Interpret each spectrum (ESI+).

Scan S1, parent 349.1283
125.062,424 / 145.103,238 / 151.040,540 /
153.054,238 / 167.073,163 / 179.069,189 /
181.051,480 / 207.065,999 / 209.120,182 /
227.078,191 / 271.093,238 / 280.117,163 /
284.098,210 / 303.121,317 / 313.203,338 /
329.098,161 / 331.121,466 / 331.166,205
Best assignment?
C18H21O7+; most likely C18H20O7 as [M+H]+. No structure assigned. Much of the strong signal is not assigned to this ion. RT = 2.9 min

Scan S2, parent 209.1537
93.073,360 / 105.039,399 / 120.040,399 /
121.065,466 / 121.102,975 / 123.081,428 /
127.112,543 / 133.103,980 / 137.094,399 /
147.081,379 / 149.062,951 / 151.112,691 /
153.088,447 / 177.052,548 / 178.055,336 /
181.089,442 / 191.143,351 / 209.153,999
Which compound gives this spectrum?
Best ion formula, uncertain: C13H21O2+. Possibly formed in the source. Much of the strong signal is not assigned to this ion. RT = 3.0 min

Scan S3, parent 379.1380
119.053,433 / 133.065,624 (C9H9O+) / 137.059,566 (C8H9O2+) /
153.053,408 / 153.096,458 / 161.059,679 (C10H9O2+) /
162.067,400 / 163.078,475 / 181.050,999 (C9H9O4+) /
197.073,500 / 207.065,745 (C11H11O4+) / 208.069,400 /
211.145,408 / 246.116,408 / 333.133,487 (C18H21O6+ loss of CH2O2) /
361.129,462 (C19H21O7+ loss of H2O) / 362.126,416 / 377.193,387
Best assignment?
Best ion formula, uncertain: C19H23O8+. A better scan would help confirm this. RT = 3.0 min

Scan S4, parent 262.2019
93.071,77 (C7H9+) / 99.045,65 (C5H7O2+) / 109.102,132 (C8H13+) /
125.096,101 (C8H13O+) / 127.112,222 (C8H15O+) / 139.109,101 /
151.111,85 (C10H15O+) / 167.140,102 / 173.131,83 /
191.144,92 (C13H19O+ loss of H9NO3) / 209.157,212 / 210.157,72 /
215.126,75 / 218.084,76 / 227.128,214 /
227.165,999 (C13H23O3+ loss of H2O + NH3) / 228.170,78 / 245.138,162
What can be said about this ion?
Best ion formula, uncertain: C13H28NO4+. A better scan would help confirm this. RT = 3.0 min

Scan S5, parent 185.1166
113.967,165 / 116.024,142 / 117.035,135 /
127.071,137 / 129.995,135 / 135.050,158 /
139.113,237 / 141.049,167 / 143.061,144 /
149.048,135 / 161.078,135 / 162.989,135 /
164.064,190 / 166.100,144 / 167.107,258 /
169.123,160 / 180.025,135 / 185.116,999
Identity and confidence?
Best ion formula, uncertain: C10H17O3+. Much of the strong signal is not assigned to this ion. RT = 3.0 min

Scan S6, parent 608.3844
89.060,89 (C4H9O2+) / 133.085,223 (C6H13O3+) / 175.101,73 /
267.158,999 (C15H23O4+) / 268.157,137 (C14H22NO4+) / 305.136,78 (C17H21O5+) /
325.195,85 (C25H25+) / 331.117,114 / 363.182,80 /
365.136,166 / 365.196,91 / 366.135,80 /
366.200,85 / 367.204,202 / 591.356,314 (C26H55O14+ loss of NH3) /
592.357,127 / 605.213,111 / 608.386,709 (C26H58NO14+ precursor)
Identity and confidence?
Best ion formula, uncertain: C26H58NO14+. This ion alone may not settle the call. RT = 3.0 min

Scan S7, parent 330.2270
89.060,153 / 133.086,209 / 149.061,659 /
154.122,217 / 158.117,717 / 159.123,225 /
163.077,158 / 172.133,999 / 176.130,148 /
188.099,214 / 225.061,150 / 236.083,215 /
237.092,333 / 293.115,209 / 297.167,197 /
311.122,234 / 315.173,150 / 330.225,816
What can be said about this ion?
Best ion formula, uncertain: C17H32NO5+. RT = 3.1 min

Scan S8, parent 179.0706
80.063,29 / 91.055,31 (C7H7+ loss of C3H4O3) / 104.071,35 /
105.070,34 (C8H9+ loss of C2H2O3) / 107.070,34 / 119.049,78 (C8H7O+ loss of C2H4O2) /
123.046,31 / 132.084,31 / 133.062,61 /
133.112,32 / 146.036,83 / 147.043,212 (C9H7O2+ loss of CH4O) /
148.046,32 / 149.041,32 / 161.060,267 (C10H9O2+ loss of H2O) /
162.064,60 / 169.062,30 / 179.070,999 (C10H11O3+ precursor)
Annotation?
Tentatively Coniferyl aldehyde, COc1cc(C=CC=O)ccc1O or a related isomer (C10H10O3, [M+H]+). RT = 3.1 min.
Candidates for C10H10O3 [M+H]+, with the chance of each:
- 3-(3-hydroxy-4-methoxyphenyl)prop-2-enal, COc1ccc(C=CC=O)cc1O 20%
- Coniferyl aldehyde, COc1cc(C=CC=O)ccc1O 12%
- 3-(2-hydroxy-3-methoxyphenyl)prop-2-enal, COc1cccc(C=CC=O)c1O 5%
- something else 63%

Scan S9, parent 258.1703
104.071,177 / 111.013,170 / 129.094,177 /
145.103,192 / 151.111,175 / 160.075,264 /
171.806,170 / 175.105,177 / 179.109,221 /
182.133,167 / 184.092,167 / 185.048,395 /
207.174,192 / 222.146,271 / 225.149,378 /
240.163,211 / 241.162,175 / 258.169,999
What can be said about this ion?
Best ion formula, uncertain: C13H24NO4+. Much of the strong signal is not assigned to this ion. RT = 3.1 min

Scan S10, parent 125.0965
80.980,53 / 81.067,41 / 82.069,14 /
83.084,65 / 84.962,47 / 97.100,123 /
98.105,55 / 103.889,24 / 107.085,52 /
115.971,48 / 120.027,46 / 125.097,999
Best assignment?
C8H13O+; most likely C8H12O as [M+H]+. No structure assigned. RT = 3.2 min

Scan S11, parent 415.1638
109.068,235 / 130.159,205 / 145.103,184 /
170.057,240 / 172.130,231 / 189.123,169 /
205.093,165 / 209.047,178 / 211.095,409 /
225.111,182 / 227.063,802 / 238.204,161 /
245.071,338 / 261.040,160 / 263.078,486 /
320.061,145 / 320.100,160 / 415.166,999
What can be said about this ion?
By mass alone: 130.159 C8H20N+. RT = 3.2 min

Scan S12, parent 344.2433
105.035,45 (C7H5O+) / 109.101,82 (C8H13+) / 140.047,33 /
141.095,33 / 154.124,258 (C9H16NO+) / 155.126,47 /
156.136,53 / 163.076,244 (C10H11O2+) / 172.133,999 (C9H18NO2+) /
173.138,98 / 181.050,196 (C9H9O4+) / 182.055,73 /
191.033,32 / 199.063,34 / 221.121,37 /
267.160,37 / 325.088,39 / 344.244,494 (C18H34NO5+ precursor)
Annotation?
Best ion formula, uncertain: C18H34NO5+. RT = 3.2 min

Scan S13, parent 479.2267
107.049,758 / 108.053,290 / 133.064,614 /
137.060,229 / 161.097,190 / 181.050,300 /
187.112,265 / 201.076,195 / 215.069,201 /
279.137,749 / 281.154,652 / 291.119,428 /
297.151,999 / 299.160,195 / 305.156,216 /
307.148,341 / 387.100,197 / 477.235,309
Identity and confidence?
Best ion formula, uncertain: C25H35O9+. A better scan would help confirm this. RT = 3.3 min

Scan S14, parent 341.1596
105.035,138 (C7H5O+) / 125.093,84 / 135.083,170 /
141.053,100 / 153.055,97 (C8H9O3+) / 154.124,135 /
163.075,349 (C10H11O2+) / 169.050,999 (C8H9O4+) / 170.057,820 /
171.063,160 / 172.133,315 / 181.048,240 (C9H9O4+) /
245.117,89 (C15H17O3+ loss of C2H8O4) / 291.125,224 (C16H19O5+ loss of CH6O2) / 305.135,92 /
323.154,100 / 339.226,116 / 341.158,399 (C17H25O7+ precursor)
What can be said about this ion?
C17H25O7+; most likely C17H24O7 as [M+H]+. No structure assigned. A better scan would help confirm this. RT = 3.3 min

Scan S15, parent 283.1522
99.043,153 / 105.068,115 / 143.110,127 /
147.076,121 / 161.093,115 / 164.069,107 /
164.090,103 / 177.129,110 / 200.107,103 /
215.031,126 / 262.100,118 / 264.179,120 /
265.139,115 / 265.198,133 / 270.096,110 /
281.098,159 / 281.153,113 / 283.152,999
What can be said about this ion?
Best ion formula, uncertain: C15H23O5+. A better scan would help confirm this. RT = 3.3 min

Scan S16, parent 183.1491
103.013,89 / 113.966,97 / 123.041,117 /
123.082,106 / 143.037,88 / 146.922,84 /
150.060,146 / 150.079,89 / 151.073,112 /
156.103,88 / 156.138,999 (C9H18NO+ loss of HCN) / 159.967,140 /
162.061,92 / 171.068,94 / 173.085,104 /
180.070,155 / 181.054,86 / 183.149,648 (C10H19N2O+ precursor)
Annotation?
C10H19N2O+; most likely C10H18N2O as [M+H]+. No structure assigned. A better scan would help confirm this. RT = 3.3 min

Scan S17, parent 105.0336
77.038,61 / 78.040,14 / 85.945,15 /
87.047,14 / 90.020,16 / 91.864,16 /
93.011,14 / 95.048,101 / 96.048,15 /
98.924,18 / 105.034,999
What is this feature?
Composition C7H5O+; not identified further. A better scan would help confirm this. RT = 3.3 min

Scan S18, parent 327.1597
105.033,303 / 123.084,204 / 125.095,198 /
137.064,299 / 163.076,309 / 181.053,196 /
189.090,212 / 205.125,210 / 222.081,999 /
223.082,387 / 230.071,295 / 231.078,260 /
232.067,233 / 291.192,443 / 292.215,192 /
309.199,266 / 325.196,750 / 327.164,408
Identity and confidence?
Unassigned. RT = 3.3 min

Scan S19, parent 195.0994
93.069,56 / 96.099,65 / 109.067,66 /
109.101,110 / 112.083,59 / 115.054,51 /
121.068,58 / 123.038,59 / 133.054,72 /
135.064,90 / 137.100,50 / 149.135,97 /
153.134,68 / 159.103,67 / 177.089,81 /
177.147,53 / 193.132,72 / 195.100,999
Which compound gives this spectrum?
Composition C9H16NaO3+; not identified further. This ion alone may not settle the call. RT = 3.4 min

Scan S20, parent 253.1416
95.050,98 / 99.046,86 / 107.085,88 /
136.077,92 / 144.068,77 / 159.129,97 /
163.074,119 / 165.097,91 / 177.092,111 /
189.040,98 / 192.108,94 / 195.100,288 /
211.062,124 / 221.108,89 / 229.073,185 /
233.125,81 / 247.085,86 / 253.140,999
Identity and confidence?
Neutral losses: C6H10O4 to 107.085. RT = 3.4 min

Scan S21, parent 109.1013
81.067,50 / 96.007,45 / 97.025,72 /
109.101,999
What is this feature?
Best ion formula, uncertain: C8H13+. Possibly formed in the source. RT = 3.4 min

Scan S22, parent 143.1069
83.050,85 (C5H7O+ loss of C3H8O) / 83.083,204 / 85.063,90 /
91.053,101 (C7H7+ loss of CH8O2) / 97.101,705 (C7H13+ loss of CH2O2) / 98.103,53 /
100.032,76 / 101.095,151 (C6H13O+ loss of C2H2O) / 105.033,64 /
106.042,78 / 107.084,158 / 115.981,87 /
121.966,70 / 125.096,759 (C8H13O+ loss of H2O) / 125.140,94 /
126.098,67 / 141.049,66 / 143.106,999 (C8H15O2+ precursor)
What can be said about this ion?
Composition C8H15O2+; not identified further. A better scan would help confirm this. RT = 3.4 min.
Candidates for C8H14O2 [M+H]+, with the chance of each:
- CCCC1CCCC(=O)O1 6%
- Cyclohexylacetic acid, O=C(O)CC1CCCCC1 4%
- 4-butyloxolan-2-one, CCCCC1COC(=O)C1 4%
- gamma-Octanolactone, CCCCC1CCC(=O)O1 3%
- something else 83%

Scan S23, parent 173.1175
85.072,81 / 95.086,112 (C7H11+ loss of C2H6O3) / 105.032,113 /
107.092,80 / 109.102,791 (C8H13+ loss of CH2O2 + H2O) / 110.106,191 /
113.058,60 / 119.087,152 (C9H11+ loss of 3 H2O) / 126.024,56 /
137.095,170 (C9H13O+ loss of 2 H2O) / 145.856,61 / 152.171,69 /
154.119,61 / 154.988,60 / 155.107,999 (C9H15O2+ loss of H2O) /
156.109,137 / 161.053,73 / 173.118,642 (C9H17O3+ precursor)
What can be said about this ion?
C9H17O3+; most likely C9H16O3 as [M+H]+. No structure assigned. A better scan would help confirm this. RT = 3.4 min

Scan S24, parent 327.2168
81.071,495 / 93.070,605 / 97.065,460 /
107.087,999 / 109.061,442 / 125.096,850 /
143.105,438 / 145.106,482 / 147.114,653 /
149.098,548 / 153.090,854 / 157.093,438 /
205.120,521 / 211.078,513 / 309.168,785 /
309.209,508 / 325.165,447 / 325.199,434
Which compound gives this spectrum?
Best ion formula, uncertain: C18H31O5+. Much of the strong signal is not assigned to this ion. RT = 3.4 min

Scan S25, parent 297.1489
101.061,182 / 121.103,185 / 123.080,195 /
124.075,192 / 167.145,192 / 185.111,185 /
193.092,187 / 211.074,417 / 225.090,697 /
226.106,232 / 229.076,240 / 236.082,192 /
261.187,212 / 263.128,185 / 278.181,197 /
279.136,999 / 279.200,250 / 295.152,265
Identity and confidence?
Best ion formula, uncertain: C19H21O3+. RT = 3.5 min

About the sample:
Organism or sample type: Homo sapiens
Acquired on: maXis (Bruker Daltonics maXis series)
Preparation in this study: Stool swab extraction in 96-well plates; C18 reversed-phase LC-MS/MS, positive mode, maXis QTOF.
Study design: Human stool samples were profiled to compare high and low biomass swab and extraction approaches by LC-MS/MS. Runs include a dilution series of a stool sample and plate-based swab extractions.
This injection: material: human stool
Project: High/Low Biomass Swab/Extraction Study - C18-LC-MS/MS - Positive polarity
